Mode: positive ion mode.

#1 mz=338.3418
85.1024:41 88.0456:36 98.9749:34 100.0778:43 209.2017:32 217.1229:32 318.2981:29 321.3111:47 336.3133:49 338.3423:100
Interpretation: Ion formula probably C22H44NO+. A better scan would help confirm this. Some main peaks are unassigned, so the spectrum may be mixed. tR 7.3 min.

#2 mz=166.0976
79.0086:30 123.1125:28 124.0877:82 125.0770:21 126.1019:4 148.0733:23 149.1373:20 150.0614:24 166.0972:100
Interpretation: The ion is C8H12N3O+. A better scan would help confirm this. tR 7.0 min.

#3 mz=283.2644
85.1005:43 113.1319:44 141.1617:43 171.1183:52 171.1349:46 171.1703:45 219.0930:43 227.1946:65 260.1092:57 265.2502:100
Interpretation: Ion formula probably C18H35O2+. Some main peaks are unassigned, so the spectrum may be mixed. tR 6.6 min.

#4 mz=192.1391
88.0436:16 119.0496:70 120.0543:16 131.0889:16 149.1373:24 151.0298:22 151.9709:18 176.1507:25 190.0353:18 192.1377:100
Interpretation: Ion formula probably C12H18NO+. tR 6.2 min.

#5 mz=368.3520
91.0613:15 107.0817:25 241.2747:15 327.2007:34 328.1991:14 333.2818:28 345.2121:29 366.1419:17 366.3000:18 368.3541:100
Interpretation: Ion formula probably C23H46NO2+. A better scan would help confirm this. Some main peaks are unassigned, so the spectrum may be mixed. tR 6.3 min.

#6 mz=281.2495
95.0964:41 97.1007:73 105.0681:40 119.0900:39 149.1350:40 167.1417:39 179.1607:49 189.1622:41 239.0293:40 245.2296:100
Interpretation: Ion formula probably C18H33O2+. Some main peaks are unassigned, so the spectrum may be mixed. tR 6.3 min.

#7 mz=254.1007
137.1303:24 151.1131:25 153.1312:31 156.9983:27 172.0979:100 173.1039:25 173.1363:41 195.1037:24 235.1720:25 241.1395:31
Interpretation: Unassigned. tR 6.7 min.

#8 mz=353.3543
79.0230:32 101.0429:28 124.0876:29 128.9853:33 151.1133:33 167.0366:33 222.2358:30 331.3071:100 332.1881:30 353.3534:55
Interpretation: Fragments with one fitting formula: 151.1133 C10H15O+. tR 6.8 min.

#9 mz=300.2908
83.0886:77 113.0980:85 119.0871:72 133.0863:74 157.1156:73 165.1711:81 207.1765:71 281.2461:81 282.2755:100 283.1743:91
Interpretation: Not annotated. tR 7.5 min.

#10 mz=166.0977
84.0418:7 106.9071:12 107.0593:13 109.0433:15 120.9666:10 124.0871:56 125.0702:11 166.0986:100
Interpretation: Ion formula probably C8H12N3O+. tR 8.3 min.
Peak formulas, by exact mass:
  166.0986: C8H12N3O+ precursor
  125.0702: C6H9N2O+ (C2H3N lost)
  124.0871: C6H10N3+ (C2H2O lost)
  107.0593: C6H7N2+ (C2H5NO lost)

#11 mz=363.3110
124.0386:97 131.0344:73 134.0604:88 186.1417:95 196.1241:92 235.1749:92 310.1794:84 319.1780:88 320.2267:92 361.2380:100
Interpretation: Ion formula probably C20H43O5+. A better scan would help confirm this. Some main peaks are unassigned, so the spectrum may be mixed. tR 6.9 min.

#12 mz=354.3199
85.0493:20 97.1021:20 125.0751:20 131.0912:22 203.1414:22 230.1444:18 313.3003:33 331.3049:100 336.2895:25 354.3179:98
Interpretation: Fragments with one fitting formula: 97.1021 C7H13+. tR 7.6 min.

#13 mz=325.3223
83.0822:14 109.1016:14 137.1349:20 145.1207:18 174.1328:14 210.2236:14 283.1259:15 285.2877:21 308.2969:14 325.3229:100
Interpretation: Neutral losses: NH3 to 308.2969. Fragments with one fitting formula: 109.1016 C8H13+. tR 8.5 min.

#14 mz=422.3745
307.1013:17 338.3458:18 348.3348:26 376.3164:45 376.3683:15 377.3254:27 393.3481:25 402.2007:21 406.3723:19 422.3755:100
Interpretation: Neutral losses: CH2O2 to 376.3683. tR 6.1 min.

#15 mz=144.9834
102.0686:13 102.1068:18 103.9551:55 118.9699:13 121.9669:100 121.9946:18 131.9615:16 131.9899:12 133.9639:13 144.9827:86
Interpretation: Likely iron adduct ion: FeC3H7NO2+. tR 8.5 min.

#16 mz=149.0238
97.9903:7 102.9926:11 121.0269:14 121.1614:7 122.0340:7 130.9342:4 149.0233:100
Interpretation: Ion formula probably C8H5O3+. A better scan would help confirm this. tR 6.5 min.

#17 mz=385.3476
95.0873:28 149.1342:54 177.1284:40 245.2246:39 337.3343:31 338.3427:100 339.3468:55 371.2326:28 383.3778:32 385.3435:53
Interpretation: Fragments with one fitting formula: 149.1342 C11H17+. tR 8.2 min.

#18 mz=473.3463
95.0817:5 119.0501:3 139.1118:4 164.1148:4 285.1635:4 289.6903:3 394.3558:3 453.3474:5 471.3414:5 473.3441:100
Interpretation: Ion formula probably C24H50NaO7+. This ion alone may not settle the call. tR 6.9 min.

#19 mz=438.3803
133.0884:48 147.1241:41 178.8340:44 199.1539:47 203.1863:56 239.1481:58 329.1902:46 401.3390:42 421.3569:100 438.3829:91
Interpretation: The ion is C23H52NO6+. A better scan would help confirm this. Some main peaks are unassigned, so the spectrum may be mixed. tR 7.2 min.

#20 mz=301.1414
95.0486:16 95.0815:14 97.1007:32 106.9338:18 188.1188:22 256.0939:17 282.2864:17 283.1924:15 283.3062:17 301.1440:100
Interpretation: Ion formula probably C16H22NaO4+. Some main peaks are unassigned, so the spectrum may be mixed. tR 6.4 min.

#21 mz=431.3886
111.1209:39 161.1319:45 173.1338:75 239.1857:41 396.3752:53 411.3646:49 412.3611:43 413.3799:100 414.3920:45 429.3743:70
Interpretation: The ion is C29H51O2+. Some main peaks are unassigned, so the spectrum may be mixed. tR 8.2 min.

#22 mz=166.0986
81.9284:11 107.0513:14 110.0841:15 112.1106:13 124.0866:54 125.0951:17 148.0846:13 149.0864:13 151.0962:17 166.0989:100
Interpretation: The ion is C8H12N3O+. A better scan would help confirm this. tR 7.7 min.

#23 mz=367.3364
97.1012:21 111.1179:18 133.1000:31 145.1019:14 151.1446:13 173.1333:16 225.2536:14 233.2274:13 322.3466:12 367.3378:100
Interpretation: Ion formula probably C27H43+. This ion alone may not settle the call. tR 8.2 min.

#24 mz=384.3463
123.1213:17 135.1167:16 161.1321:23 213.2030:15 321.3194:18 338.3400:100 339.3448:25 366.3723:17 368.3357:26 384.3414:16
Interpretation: Ion formula probably C23H46NO3+. A better scan would help confirm this. Some main peaks are unassigned, so the spectrum may be mixed. tR 8.2 min.

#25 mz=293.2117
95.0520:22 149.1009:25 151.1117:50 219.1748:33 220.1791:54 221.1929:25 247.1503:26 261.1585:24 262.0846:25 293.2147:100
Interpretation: Ion formula probably C18H29O3+. Some main peaks are unassigned, so the spectrum may be mixed. tR 5.8 min.

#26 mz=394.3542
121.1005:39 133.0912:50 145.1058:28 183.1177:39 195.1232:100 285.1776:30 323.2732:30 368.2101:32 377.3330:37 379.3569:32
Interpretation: Ion formula probably C21H48NO5+. tR 7.1 min.

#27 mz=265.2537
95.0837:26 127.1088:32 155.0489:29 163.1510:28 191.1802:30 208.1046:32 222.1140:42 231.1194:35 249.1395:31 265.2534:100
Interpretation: Ion formula probably C18H33O+. Some main peaks are unassigned, so the spectrum may be mixed. tR 8.0 min.

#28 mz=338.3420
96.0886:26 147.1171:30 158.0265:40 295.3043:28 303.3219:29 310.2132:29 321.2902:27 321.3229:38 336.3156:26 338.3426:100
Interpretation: Ion formula probably C22H44NO+. A better scan would help confirm this. Some main peaks are unassigned, so the spectrum may be mixed. tR 7.9 min.

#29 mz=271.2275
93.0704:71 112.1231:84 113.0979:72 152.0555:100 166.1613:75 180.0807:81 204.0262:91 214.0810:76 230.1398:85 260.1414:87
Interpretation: Unassigned. tR 6.2 min.

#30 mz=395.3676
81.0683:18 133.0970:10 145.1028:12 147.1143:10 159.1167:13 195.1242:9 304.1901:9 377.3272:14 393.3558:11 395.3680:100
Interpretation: Ion formula probably C29H47+. A better scan would help confirm this. tR 7.2 min.

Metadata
Source: Homo sapiens
Acquired on: maXis
Preparation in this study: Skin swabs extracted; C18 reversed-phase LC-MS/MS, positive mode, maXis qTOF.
Material: skin swab
Method: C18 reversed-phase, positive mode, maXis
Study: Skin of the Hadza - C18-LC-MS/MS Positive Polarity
